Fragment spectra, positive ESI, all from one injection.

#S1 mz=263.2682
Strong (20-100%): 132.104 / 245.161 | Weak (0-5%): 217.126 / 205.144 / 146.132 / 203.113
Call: Best ion formula, uncertain: C14H35N2O2+. This scan alone may not settle the call. Some main peaks are unassigned, so the spectrum may be mixed. RT = 13.0 min

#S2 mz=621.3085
Strong (20-100%): 621.309 [C33H51O7P2+ (precursor)] | Medium (5-20%): 117.010 / 565.247 [C29H43O7P2+ loss of C4H8] / 377.091 [C15H23O7P2+] / 509.185 [C25H35O7P2+] / 535.237 [C28H41O6P2+ loss of C5H10O] / 363.172 [C20H28O4P+] | Weak (0-5%): 479.174 [C24H33O6P2+] / 321.028 [C11H15O7P2+] / 591.299 [C32H49O6P2+ loss of CH2O] / 453.122 [C21H27O7P2+] / 307.109 [C16H20O4P+] / 433.153 [C19H31O7P2+] / 147.020 [C5H8O3P+] / 147.117 [C11H15+] / 359.140 [C20H24O4P+] / 397.059 [C17H19O7P2+] / 419.234
Call: Likely formula C33H50O7P2 ([M+H]+, ion C33H51O7P2+). This scan alone may not settle the call. RT = 13.0 min.
Structure candidates for C33H50O7P2 [M+H]+, most likely first: CC(C)(C)c1ccc(OP2OCC3(CO2)COP(=O)(Oc2ccc(C(C)(C)C)cc2C(C)(C)C)OC3)c(C(C)(C)C)c1 (0.29); CC(C)(C)c1ccc(OP2(=O)OCC3(CO2)COP(=O)(c2ccc(C(C)(C)C)cc2C(C)(C)C)OC3)c(C(C)(C)C)c1 (in silico) (0.03); something else (0.68)

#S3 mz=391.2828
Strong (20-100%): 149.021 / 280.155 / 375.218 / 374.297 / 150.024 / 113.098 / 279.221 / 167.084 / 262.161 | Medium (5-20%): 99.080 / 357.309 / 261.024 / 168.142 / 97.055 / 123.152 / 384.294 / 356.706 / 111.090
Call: Best ion formula, uncertain: C24H39O4+. Some main peaks are unassigned, so the spectrum may be mixed. RT = 12.9 min

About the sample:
Acquired on: LTQ Velos ETD
Study design: Plasma lipidomics (LC-MS/MS) and metabolomics of patients with undiagnosed diseases and their family members, compared with a reference population of healthy individuals. Runs include blanks and NIST plasma and pooled QC samples across batches.
Run type: pooled QC
Method: LC-MS/MS lipidomics, positive mode
Project: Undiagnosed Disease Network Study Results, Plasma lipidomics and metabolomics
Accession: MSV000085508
